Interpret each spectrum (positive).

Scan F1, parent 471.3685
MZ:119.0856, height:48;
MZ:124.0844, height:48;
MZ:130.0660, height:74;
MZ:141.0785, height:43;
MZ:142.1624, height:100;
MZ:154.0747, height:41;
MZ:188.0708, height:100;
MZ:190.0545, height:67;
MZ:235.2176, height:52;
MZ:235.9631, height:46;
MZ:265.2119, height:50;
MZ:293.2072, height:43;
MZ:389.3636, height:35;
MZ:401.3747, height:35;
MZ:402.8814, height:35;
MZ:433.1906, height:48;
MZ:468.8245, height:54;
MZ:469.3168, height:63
Best ion formula, uncertain: C27H51O6+. A better scan would help confirm this. tR 449 s.

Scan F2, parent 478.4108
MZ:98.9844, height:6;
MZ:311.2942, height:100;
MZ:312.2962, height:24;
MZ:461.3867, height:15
The ion is C26H56NO6+. Some main peaks are unassigned, so the spectrum may be mixed. tR 491 s.

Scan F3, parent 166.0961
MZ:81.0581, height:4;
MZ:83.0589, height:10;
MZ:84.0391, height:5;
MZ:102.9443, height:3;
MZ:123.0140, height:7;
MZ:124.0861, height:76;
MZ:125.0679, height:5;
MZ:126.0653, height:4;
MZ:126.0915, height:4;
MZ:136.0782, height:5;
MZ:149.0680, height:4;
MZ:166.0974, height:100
Neutral losses: C2H2O to 124.0861. Small ions: 126.0653 C5H8N3O+, 124.0861 C6H10N3+. tR 493 s.

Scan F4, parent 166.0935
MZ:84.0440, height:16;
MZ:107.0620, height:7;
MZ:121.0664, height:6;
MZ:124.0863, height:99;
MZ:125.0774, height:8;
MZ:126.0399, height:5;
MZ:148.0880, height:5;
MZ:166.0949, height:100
Small ions: 124.0863 C6H10N3+, 84.0440 C4H6NO+. Often a marker: 84.0440 (glutamate or glutamine fragment); isomers are possible. tR 495 s.

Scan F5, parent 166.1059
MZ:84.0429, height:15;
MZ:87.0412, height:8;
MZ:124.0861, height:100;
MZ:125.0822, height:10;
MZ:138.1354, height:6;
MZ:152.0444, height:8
Not annotated. tR 508 s.

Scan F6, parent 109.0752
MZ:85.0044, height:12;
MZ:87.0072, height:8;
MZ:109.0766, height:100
The ion is C6H9N2+. A better scan would help confirm this. tR 522 s.

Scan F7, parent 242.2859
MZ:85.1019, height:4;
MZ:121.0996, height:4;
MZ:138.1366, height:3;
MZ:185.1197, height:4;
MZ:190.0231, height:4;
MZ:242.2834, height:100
The ion is C16H36N+. A better scan would help confirm this. tR 544 s.

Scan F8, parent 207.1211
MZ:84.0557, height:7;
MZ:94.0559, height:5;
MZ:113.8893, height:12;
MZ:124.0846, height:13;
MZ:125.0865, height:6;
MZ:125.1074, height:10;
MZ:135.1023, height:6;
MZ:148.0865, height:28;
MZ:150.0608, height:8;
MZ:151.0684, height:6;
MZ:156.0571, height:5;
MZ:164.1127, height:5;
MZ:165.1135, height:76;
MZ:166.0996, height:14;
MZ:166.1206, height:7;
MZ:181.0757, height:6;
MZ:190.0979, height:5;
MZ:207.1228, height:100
Small ions: 135.1023 C6H15O3+, 125.1074 C7H13N2+. tR 546 s.

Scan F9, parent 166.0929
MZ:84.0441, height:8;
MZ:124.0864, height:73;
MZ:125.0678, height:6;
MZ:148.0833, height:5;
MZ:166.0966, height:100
Small ions: 84.0441 C4H6NO+. tR 548 s.

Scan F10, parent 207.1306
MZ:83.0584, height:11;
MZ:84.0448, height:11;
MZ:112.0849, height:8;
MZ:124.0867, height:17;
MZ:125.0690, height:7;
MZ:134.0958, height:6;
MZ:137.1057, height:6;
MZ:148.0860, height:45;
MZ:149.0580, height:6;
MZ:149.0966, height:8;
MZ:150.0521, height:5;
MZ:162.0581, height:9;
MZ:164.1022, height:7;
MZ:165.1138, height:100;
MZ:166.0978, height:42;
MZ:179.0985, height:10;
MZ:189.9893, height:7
Not annotated. tR 560 s.

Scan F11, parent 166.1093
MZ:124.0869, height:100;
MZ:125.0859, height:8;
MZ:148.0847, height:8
Best ion formula, uncertain: C7H12N5+. The call may need more than this one scan. Confidence 0.75. tR 577 s.
Possible structures for C7H11N5 [M+H]+ (probability): 2-(4,6-dimethylpyrimidin-2-yl)guanidine, Cc1cc(C)nc(N=C(N)N)n1, p=13%; 2-(2,6-dimethylpyrimidin-4-yl)guanidine, Cc1cc(N=C(N)N)nc(C)n1, p=5%; other, p=82%

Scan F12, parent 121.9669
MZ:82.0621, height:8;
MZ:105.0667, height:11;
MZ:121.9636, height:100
Reads as inorganic or metal-containing ion. A better scan would help confirm this. Confidence 0.53. tR 591 s.

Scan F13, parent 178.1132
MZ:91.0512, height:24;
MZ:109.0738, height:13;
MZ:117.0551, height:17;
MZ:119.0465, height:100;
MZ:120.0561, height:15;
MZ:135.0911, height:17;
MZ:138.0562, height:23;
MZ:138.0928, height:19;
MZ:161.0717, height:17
Unknown. tR 596 s.

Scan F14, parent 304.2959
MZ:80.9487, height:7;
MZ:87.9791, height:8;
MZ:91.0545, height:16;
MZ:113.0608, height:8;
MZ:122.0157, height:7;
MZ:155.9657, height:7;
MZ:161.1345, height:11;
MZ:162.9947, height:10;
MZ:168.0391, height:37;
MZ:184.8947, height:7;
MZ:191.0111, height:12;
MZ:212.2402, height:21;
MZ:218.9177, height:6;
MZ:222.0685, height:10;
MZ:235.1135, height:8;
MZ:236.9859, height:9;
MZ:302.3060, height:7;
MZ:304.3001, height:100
Small ions: 91.0545 C7H7+. Often a marker: 91.0545 (benzyl or tropylium); isomers are possible. tR 601 s.

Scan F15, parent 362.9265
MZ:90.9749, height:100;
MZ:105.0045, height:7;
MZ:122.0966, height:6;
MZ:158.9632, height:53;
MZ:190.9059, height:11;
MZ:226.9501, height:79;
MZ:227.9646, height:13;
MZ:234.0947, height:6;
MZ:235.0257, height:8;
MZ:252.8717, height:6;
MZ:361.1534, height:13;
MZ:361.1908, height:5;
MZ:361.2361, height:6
Reads as inorganic or metal-containing ion. Confidence 0.80. tR 609 s.

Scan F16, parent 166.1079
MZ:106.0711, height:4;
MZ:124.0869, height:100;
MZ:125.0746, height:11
No confident match or formula. tR 611 s.

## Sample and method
Sample origin: Homo sapiens
Instrument: maXis
Study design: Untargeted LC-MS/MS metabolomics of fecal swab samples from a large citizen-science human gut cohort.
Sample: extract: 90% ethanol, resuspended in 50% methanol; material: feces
Dataset: AmericanGut3K dataset
Keywords: Fecal
Accession: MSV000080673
